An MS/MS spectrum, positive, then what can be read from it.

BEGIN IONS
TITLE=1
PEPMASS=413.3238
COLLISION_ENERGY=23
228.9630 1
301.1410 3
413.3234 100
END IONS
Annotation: Ion formula C22H46NaO5+; adduct and structure open. This ion alone may not settle the call. Retention time: 5.3 min.

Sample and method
Source: Homo sapiens
Instrument: Thermo Orbitrap Exploris 240
Study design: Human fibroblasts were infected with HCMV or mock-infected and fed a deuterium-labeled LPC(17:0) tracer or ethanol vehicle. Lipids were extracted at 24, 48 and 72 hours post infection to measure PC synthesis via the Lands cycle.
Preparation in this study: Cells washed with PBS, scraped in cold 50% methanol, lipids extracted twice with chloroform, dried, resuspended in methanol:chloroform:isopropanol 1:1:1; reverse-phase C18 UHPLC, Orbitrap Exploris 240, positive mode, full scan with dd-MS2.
Time: 72 hours post infection
Material: cultured fibroblast cells
Strain: HFF-hTERT fibroblasts
Treatment: HCMV infection (TB40/E-GFP)
Study: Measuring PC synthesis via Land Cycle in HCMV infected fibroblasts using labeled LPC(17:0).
